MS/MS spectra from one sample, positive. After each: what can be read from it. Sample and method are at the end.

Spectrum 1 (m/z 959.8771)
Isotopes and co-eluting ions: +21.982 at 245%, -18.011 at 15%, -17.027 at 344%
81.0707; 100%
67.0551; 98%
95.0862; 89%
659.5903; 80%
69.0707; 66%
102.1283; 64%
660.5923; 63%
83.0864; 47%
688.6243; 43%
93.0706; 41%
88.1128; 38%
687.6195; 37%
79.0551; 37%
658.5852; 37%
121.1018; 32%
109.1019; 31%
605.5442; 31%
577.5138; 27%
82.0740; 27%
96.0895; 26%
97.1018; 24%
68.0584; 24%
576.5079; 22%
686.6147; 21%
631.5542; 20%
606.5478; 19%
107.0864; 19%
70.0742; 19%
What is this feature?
Ion formula probably C60H115N2O6+. Another ion of the same compound would help confirm this. (p = 0.79). tR 678 s. CE 40.
Assigned peaks: m/z 687.6195 C44H81NO4+•; m/z 686.6147 C44H80NO4+; m/z 659.5903 C42H77NO4+•; m/z 606.5478 C38H72NO4+; m/z 121.1018 C9H13+; m/z 109.1019 C8H13+; m/z 107.0864 C8H11+; m/z 102.1283 C6H16N+; m/z 97.1018 C7H13+; m/z 95.0862 C7H11+; m/z 93.0706 C7H9+; m/z 88.1128 C5H14N+; m/z 83.0864 C6H11+; m/z 81.0707 C6H9+; m/z 79.0551 C6H7+; m/z 69.0707 C5H9+; m/z 67.0551 C5H7+

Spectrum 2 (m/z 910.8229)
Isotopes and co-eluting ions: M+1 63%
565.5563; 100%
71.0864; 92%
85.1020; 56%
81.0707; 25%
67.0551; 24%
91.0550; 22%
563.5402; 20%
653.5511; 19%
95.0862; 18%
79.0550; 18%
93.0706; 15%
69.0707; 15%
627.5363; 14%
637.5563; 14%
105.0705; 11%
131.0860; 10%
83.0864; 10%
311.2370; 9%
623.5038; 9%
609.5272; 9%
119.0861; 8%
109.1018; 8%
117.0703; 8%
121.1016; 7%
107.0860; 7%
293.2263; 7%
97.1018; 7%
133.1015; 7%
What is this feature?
Ion formula probably C59H108NO5+. (p = 0.65). tR 673 s. CE 40.
Assigned peaks: m/z 609.5272 C41H69O3+; m/z 133.1015 C10H13+; m/z 131.0860 C10H11+; m/z 121.1016 C9H13+; m/z 119.0861 C9H11+; m/z 117.0703 C9H9+; m/z 109.1018 C8H13+; m/z 107.0860 C8H11+; m/z 105.0705 C8H9+; m/z 97.1018 C7H13+; m/z 95.0862 C7H11+; m/z 93.0706 C7H9+; m/z 91.0550 C7H7+; m/z 85.1020 C6H13+; m/z 83.0864 C6H11+; m/z 81.0707 C6H9+; m/z 79.0550 C6H7+; m/z 71.0864 C5H11+; m/z 69.0707 C5H9+; m/z 67.0551 C5H7+

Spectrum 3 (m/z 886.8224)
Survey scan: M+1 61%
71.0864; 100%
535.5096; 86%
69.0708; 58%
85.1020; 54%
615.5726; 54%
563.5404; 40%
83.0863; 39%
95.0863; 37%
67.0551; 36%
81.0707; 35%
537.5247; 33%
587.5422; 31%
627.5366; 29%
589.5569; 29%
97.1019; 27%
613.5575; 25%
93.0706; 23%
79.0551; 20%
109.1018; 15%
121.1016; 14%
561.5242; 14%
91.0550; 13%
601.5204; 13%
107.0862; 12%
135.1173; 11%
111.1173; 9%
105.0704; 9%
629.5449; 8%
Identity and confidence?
Ion formula probably C57H108NO5+. tR 675 s. CE 40.
Assigned peaks: m/z 613.5575 C41H73O3+; m/z 587.5422 C39H71O3+; m/z 135.1173 C10H15+; m/z 121.1016 C9H13+; m/z 111.1173 C8H15+; m/z 109.1018 C8H13+; m/z 107.0862 C8H11+; m/z 105.0704 C8H9+; m/z 97.1019 C7H13+; m/z 95.0863 C7H11+; m/z 93.0706 C7H9+; m/z 91.0550 C7H7+; m/z 85.1020 C6H13+; m/z 83.0863 C6H11+; m/z 81.0707 C6H9+; m/z 79.0551 C6H7+; m/z 71.0864 C5H11+; m/z 69.0708 C5H9+; m/z 67.0551 C5H7+

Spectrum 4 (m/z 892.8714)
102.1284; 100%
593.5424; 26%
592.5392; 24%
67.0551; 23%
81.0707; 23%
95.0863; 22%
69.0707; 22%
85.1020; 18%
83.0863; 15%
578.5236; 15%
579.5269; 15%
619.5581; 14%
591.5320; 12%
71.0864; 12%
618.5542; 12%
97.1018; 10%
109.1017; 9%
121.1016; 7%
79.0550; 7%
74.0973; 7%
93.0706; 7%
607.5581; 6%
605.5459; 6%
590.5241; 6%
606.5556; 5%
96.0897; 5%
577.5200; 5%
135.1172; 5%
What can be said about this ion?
Fragments with one fitting formula: 121.1016 C9H13+, 109.1017 C8H13+, 102.1284 C6H16N+, 97.1018 C7H13+, 95.0863 C7H11+, 93.0706 C7H9+, 85.1020 C6H13+, 83.0863 C6H11+, 81.0707 C6H9+, 79.0550 C6H7+, 74.0973 C4H12N+, 71.0864 C5H11+, 69.0707 C5H9+, 67.0551 C5H7+. The spectrum may be mixed. tR 670 s. CE 40.

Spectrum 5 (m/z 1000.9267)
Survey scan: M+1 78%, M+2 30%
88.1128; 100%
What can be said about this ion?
Ion formula probably C64H122NO6+. (p = 0.67). tR 680 s. CE 40.

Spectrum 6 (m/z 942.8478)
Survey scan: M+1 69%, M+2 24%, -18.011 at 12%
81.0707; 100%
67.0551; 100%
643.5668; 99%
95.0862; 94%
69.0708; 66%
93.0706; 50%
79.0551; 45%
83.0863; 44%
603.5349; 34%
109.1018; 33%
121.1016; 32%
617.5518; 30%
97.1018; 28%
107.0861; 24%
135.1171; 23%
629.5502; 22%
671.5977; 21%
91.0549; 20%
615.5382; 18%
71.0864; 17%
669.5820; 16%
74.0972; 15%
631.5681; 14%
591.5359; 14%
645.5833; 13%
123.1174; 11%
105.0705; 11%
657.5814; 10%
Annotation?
Ion formula probably C60H112NO6+. (p = 0.81). tR 674 s. CE 40.
Assigned peaks: m/z 631.5681 C41H75O4+; m/z 615.5382 C40H71O4+; m/z 135.1171 C10H15+; m/z 123.1174 C9H15+; m/z 121.1016 C9H13+; m/z 109.1018 C8H13+; m/z 107.0861 C8H11+; m/z 105.0705 C8H9+; m/z 97.1018 C7H13+; m/z 95.0862 C7H11+; m/z 93.0706 C7H9+; m/z 91.0549 C7H7+; m/z 83.0863 C6H11+; m/z 81.0707 C6H9+; m/z 79.0551 C6H7+; m/z 71.0864 C5H11+; m/z 69.0708 C5H9+; m/z 67.0551 C5H7+

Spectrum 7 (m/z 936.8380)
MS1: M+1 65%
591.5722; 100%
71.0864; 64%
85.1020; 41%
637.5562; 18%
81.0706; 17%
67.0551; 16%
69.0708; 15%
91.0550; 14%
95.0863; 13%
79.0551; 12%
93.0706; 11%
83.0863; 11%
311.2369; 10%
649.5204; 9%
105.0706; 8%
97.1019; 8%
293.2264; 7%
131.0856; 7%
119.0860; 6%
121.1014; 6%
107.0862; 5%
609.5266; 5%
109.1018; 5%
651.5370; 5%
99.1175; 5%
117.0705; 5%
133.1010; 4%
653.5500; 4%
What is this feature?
Ion formula probably C61H110NO5+. (p = 0.78). tR 675 s. CE 40.
Assigned peaks: m/z 651.5370 C43H71O4+; m/z 609.5266 C41H69O3+; m/z 131.0856 C10H11+; m/z 121.1014 C9H13+; m/z 119.0860 C9H11+; m/z 117.0705 C9H9+; m/z 109.1018 C8H13+; m/z 107.0862 C8H11+; m/z 105.0706 C8H9+; m/z 99.1175 C7H15+; m/z 97.1019 C7H13+; m/z 95.0863 C7H11+; m/z 93.0706 C7H9+; m/z 91.0550 C7H7+; m/z 85.1020 C6H13+; m/z 83.0863 C6H11+; m/z 81.0706 C6H9+; m/z 79.0551 C6H7+; m/z 71.0864 C5H11+; m/z 69.0708 C5H9+; m/z 67.0551 C5H7+

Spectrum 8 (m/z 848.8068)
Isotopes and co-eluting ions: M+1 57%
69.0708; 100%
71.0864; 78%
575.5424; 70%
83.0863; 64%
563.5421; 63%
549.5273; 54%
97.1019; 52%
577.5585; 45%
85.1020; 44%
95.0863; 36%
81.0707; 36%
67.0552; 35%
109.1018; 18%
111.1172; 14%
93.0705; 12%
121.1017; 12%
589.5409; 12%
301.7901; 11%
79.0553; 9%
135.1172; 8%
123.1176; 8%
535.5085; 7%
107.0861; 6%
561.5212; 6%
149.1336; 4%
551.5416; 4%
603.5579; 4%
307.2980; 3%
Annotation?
Ion formula probably C54H106NO5+. tR 678 s. CE 40.
Assigned peaks: m/z 577.5585 C38H73O3+; m/z 575.5424 C38H71O3+; m/z 563.5421 C37H71O3+; m/z 551.5416 C36H71O3+; m/z 549.5273 C36H69O3+; m/z 149.1336 C11H17+; m/z 135.1172 C10H15+; m/z 123.1176 C9H15+; m/z 121.1017 C9H13+; m/z 111.1172 C8H15+; m/z 109.1018 C8H13+; m/z 107.0861 C8H11+; m/z 97.1019 C7H13+; m/z 95.0863 C7H11+; m/z 93.0705 C7H9+; m/z 85.1020 C6H13+; m/z 83.0863 C6H11+; m/z 81.0707 C6H9+; m/z 79.0553 C6H7+; m/z 71.0864 C5H11+; m/z 69.0708 C5H9+; m/z 67.0552 C5H7+

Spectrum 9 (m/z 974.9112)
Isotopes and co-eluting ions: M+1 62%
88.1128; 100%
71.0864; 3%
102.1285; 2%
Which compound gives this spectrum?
Ion formula probably C62H120NO6+. (p = 0.82). tR 676 s. CE 40.

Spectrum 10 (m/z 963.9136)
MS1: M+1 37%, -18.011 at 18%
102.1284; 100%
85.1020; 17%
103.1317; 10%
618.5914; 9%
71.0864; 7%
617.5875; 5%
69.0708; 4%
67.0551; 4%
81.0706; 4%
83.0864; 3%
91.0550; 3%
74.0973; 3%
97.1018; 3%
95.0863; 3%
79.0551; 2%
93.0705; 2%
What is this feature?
Ion formula probably C61H120NO6+. The selected precursor is its M+1 isotope peak. (p = 0.83). tR 676 s. CE 40.

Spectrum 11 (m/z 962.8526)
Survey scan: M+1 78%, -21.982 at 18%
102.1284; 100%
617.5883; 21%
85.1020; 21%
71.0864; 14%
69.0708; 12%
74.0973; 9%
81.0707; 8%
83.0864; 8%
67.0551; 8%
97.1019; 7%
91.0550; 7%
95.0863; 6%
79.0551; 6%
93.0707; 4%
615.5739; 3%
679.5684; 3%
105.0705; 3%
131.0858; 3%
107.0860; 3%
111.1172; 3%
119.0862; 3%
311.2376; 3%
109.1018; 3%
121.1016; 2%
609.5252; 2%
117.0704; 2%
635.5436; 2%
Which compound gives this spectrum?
Ion formula probably C63H112NO5+. (p = 0.68). tR 676 s. CE 40.
Assigned peaks: m/z 97.1019 C7H13+; m/z 95.0863 C7H11+; m/z 93.0707 C7H9+; m/z 91.0550 C7H7+; m/z 85.1020 C6H13+; m/z 83.0864 C6H11+; m/z 81.0707 C6H9+; m/z 79.0551 C6H7+; m/z 71.0864 C5H11+; m/z 69.0708 C5H9+; m/z 67.0551 C5H7+

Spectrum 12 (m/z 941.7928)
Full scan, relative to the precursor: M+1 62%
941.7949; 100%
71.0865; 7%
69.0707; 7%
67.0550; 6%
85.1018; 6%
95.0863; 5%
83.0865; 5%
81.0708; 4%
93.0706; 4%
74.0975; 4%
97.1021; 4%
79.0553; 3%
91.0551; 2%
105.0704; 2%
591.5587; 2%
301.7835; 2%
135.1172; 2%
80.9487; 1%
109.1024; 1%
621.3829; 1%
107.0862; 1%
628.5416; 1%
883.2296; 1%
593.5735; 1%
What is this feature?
Ion formula probably C61H106NaO5+. tR 674 s. CE 40.
Assigned peaks: m/z 941.7949 C61H106NaO5+ precursor; m/z 135.1172 C10H15+; m/z 109.1024 C8H13+; m/z 107.0862 C8H11+; m/z 105.0704 C8H9+; m/z 97.1021 C7H13+; m/z 95.0863 C7H11+; m/z 93.0706 C7H9+; m/z 91.0551 C7H7+; m/z 85.1018 C6H13+; m/z 83.0865 C6H11+; m/z 81.0708 C6H9+; m/z 79.0553 C6H7+; m/z 71.0865 C5H11+; m/z 69.0707 C5H9+; m/z 67.0550 C5H7+

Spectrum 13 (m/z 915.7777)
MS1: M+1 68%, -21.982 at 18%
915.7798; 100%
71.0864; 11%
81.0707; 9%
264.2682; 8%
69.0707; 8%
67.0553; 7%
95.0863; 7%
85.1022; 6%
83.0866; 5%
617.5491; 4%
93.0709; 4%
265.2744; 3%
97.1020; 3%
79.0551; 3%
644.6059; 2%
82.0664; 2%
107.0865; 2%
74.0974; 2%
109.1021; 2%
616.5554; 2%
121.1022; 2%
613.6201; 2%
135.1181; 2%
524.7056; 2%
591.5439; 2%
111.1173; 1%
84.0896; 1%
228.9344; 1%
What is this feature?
Ion formula probably C59H104NaO5+. Another ion of the same compound would help confirm this. (p = 0.73). tR 673 s. CE 40.
Assigned peaks: m/z 915.7798 C59H104NaO5+ precursor; m/z 135.1181 C10H15+; m/z 121.1022 C9H13+; m/z 111.1173 C8H15+; m/z 109.1021 C8H13+; m/z 107.0865 C8H11+; m/z 97.1020 C7H13+; m/z 95.0863 C7H11+; m/z 93.0709 C7H9+; m/z 85.1022 C6H13+; m/z 83.0866 C6H11+; m/z 81.0707 C6H9+; m/z 79.0551 C6H7+; m/z 71.0864 C5H11+; m/z 69.0707 C5H9+; m/z 67.0553 C5H7+

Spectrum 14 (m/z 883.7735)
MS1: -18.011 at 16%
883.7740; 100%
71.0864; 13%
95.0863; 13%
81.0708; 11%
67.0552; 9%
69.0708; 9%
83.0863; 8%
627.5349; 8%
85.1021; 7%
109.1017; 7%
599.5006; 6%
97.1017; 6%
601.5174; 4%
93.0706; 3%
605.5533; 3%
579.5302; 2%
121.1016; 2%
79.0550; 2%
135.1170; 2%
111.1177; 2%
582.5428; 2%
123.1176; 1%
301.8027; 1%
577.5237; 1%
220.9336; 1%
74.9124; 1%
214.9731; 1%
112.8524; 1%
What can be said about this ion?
Likely formula C55H104O6 ([M+Na]+, ion C55H104NaO6+). Likely class: Glycerolipids. (p = 0.86). tR 677 s. CE 40.
Assigned peaks: m/z 883.7740 C55H104NaO6+ precursor; m/z 627.5349 C39H72NaO4+; m/z 577.5237 C37H69O4+; m/z 135.1170 C10H15+; m/z 123.1176 C9H15+; m/z 121.1016 C9H13+; m/z 111.1177 C8H15+; m/z 109.1017 C8H13+; m/z 97.1017 C7H13+; m/z 95.0863 C7H11+; m/z 93.0706 C7H9+; m/z 85.1021 C6H13+; m/z 83.0863 C6H11+; m/z 81.0708 C6H9+; m/z 79.0550 C6H7+; m/z 71.0864 C5H11+; m/z 69.0708 C5H9+; m/z 67.0552 C5H7+

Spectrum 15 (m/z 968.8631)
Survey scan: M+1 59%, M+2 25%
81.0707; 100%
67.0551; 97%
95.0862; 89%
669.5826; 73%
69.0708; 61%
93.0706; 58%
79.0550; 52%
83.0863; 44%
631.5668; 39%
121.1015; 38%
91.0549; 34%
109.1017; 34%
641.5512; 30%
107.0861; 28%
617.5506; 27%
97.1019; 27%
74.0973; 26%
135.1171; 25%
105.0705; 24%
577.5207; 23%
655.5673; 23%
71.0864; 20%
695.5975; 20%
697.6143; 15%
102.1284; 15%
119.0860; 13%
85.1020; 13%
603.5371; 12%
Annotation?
Ion formula probably C60H115NNaO6+. Another ion of the same compound would help confirm this. (p = 0.70). tR 677 s. CE 40.
Assigned peaks: m/z 697.6143 C44H82NaO4+; m/z 695.5975 C44H80NaO4+; m/z 669.5826 C42H78NaO4+; m/z 655.5673 C41H76NaO4+; m/z 641.5512 C40H74NaO4+; m/z 631.5668 C39H76NaO4+; m/z 617.5506 C38H74NaO4+; m/z 135.1171 C10H15+; m/z 121.1015 C9H13+; m/z 119.0860 C9H11+; m/z 109.1017 C8H13+; m/z 107.0861 C8H11+; m/z 105.0705 C8H9+; m/z 102.1284 C6H16N+; m/z 97.1019 C7H13+; m/z 95.0862 C7H11+; m/z 93.0706 C7H9+; m/z 91.0549 C7H7+; m/z 85.1020 C6H13+; m/z 83.0863 C6H11+; m/z 81.0707 C6H9+; m/z 79.0550 C6H7+; m/z 74.0973 C4H12N+; m/z 71.0864 C5H11+; m/z 69.0708 C5H9+; m/z 67.0551 C5H7+

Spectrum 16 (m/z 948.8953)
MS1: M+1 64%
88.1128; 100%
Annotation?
Ion formula probably C60H118NO6+. (p = 0.89). tR 679 s. CE 40.

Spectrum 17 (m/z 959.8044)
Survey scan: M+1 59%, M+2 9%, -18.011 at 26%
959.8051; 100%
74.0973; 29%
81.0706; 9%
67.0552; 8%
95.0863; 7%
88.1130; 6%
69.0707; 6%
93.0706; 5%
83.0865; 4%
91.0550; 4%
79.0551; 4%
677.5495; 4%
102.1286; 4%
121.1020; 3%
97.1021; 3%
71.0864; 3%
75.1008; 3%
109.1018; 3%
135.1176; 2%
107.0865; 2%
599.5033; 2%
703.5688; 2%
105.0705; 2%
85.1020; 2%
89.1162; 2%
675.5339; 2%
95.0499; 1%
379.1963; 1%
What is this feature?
Ion formula probably C61H108NaO6+. (p = 0.61). tR 672 s. CE 40.
Assigned peaks: m/z 959.8051 C61H108NaO6+ precursor; m/z 703.5688 C45H76NaO4+; m/z 599.5033 C37H68NaO4+; m/z 135.1176 C10H15+; m/z 121.1020 C9H13+; m/z 109.1018 C8H13+; m/z 107.0865 C8H11+; m/z 105.0705 C8H9+; m/z 97.1021 C7H13+; m/z 95.0863 C7H11+; m/z 95.0499 C6H7O+; m/z 93.0706 C7H9+; m/z 91.0550 C7H7+; m/z 85.1020 C6H13+; m/z 83.0865 C6H11+; m/z 81.0706 C6H9+; m/z 79.0551 C6H7+; m/z 71.0864 C5H11+; m/z 69.0707 C5H9+; m/z 67.0552 C5H7+

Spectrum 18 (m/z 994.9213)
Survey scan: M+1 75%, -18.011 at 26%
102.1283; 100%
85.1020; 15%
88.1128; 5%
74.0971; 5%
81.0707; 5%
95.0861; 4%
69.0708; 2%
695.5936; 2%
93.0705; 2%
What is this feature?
Fragments with one fitting formula: 102.1283 C6H16N+, 88.1128 C5H14N+, 85.1020 C6H13+. tR 674 s. CE 40.

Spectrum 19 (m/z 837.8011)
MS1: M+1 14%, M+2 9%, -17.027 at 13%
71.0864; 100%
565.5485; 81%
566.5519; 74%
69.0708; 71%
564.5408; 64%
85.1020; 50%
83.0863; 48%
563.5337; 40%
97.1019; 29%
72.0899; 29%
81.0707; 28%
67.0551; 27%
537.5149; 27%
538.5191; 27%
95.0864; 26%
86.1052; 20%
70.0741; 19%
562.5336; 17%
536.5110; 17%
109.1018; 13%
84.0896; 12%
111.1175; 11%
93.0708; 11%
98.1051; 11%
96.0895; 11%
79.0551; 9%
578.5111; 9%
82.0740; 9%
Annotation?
Fragments with one fitting formula: 111.1175 C8H15+, 109.1018 C8H13+, 97.1019 C7H13+, 95.0864 C7H11+, 93.0708 C7H9+, 85.1020 C6H13+, 83.0863 C6H11+, 81.0707 C6H9+, 79.0551 C6H7+, 71.0864 C5H11+, 69.0708 C5H9+, 67.0551 C5H7+. tR 670 s. CE 40.

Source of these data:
Source: Homo sapiens
Mass spectrometer: Thermo Q Exactive HF hybrid Orbitrap
Study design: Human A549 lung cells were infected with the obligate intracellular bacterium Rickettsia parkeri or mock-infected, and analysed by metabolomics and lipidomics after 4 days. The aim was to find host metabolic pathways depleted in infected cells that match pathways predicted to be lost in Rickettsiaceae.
Sample: strain: A549; material: A549 cells; time: 4 days; treatment: mock infection (DMEM only)
Dataset: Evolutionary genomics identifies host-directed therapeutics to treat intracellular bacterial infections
